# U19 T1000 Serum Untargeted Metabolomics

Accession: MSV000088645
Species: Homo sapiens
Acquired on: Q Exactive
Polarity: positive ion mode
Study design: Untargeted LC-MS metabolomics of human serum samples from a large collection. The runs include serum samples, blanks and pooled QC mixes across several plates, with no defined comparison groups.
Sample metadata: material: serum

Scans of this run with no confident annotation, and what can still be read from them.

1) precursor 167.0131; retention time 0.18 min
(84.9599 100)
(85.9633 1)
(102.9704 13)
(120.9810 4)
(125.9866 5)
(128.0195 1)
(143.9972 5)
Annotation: Likely inorganic or metal-containing ion. Confidence 0.80.

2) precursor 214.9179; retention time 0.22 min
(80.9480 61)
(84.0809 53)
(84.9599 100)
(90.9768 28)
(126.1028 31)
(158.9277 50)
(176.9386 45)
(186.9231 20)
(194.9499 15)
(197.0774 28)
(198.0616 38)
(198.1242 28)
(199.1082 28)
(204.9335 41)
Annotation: Likely inorganic or metal-containing ion. Confidence 0.80.

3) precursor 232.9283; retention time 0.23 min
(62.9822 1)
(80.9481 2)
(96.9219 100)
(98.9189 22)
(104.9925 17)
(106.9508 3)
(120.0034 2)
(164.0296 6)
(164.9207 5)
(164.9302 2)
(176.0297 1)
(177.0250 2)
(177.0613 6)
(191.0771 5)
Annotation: Likely inorganic or metal-containing ion. This scan alone may not settle the call. Confidence 0.78.

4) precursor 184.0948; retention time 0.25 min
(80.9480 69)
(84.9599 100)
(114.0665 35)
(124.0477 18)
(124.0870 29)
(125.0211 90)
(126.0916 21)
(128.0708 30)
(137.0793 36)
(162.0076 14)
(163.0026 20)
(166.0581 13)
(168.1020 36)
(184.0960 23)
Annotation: Tentative composition C7H15NNaO3+. This scan alone may not settle the call.

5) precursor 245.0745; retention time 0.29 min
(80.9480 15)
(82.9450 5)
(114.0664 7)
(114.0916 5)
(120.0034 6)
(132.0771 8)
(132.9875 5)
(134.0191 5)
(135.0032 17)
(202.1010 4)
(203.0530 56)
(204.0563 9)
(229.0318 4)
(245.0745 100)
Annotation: Tentative composition C7H14N2NaO6+. Confidence 0.70.
Fragment ions: m/z 114.0916 C6H12NO+; m/z 132.9875 C2HN2O5+; m/z 135.0032 C2H3N2O5+; m/z 203.0530 C6H12NaO6+ loss of CH2N2; m/z 245.0745 precursor
Ranked candidates for C7H14N2O6 [M+Na]+: NC(=O)NC1OC(CO)C(O)C(O)C1O (0.33); something else (0.67)

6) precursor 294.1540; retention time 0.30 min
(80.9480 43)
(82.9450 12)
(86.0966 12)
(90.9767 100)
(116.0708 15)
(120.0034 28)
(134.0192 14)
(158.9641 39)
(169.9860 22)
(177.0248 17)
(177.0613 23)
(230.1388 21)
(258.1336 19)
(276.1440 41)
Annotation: Tentative composition C12H24NO7+. This scan alone may not settle the call. Some main peaks are unassigned, so the spectrum may be mixed.

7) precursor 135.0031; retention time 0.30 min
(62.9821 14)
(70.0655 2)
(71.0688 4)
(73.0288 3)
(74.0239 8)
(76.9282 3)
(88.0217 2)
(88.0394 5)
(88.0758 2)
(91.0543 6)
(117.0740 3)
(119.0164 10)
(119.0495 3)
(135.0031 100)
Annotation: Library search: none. No confident formula.

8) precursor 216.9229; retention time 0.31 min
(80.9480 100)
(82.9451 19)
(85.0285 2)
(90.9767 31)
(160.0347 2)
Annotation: Likely salt cluster ion: C2O2ClF3Na3+. Confidence 0.97.

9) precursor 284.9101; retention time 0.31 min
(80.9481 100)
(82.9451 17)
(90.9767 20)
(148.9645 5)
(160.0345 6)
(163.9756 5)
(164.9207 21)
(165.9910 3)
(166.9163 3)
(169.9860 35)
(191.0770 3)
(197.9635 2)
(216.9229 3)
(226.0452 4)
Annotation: Likely inorganic or metal-containing ion. Confidence 0.80.

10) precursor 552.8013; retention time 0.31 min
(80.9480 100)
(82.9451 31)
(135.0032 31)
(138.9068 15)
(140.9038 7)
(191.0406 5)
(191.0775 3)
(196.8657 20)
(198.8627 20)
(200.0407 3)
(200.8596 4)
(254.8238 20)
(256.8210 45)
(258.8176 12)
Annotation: Likely inorganic or metal-containing ion. Confidence 0.80.

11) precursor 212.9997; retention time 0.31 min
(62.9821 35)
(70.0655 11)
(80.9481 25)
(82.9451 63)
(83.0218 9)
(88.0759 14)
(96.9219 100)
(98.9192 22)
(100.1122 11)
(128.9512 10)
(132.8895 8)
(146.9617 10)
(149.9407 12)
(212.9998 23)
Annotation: Likely inorganic or metal-containing ion. Confidence 0.80.

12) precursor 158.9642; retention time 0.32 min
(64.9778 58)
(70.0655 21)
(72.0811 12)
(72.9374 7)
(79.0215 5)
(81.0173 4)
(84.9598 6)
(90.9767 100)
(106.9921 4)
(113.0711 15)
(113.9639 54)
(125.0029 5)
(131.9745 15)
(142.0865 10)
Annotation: Likely inorganic or metal-containing ion. This scan alone may not settle the call. Confidence 0.78.

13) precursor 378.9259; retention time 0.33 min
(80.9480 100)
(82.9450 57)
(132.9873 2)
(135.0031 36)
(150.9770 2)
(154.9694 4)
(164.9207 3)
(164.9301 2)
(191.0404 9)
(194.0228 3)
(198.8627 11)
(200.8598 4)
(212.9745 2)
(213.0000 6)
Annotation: Likely inorganic or metal-containing ion. Confidence 0.80.

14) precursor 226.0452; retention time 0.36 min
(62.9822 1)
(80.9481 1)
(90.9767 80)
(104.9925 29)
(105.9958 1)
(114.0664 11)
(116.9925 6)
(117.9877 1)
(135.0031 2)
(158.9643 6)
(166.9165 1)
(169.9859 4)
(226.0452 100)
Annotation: Likely inorganic or metal-containing ion. Confidence 0.80.

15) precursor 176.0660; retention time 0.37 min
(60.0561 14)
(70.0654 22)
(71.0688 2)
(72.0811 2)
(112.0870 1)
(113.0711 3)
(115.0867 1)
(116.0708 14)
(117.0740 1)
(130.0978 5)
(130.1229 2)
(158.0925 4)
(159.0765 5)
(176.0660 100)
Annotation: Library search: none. No confident formula. Fragments with one fitting formula: 113.0711 C5H9N2O+.
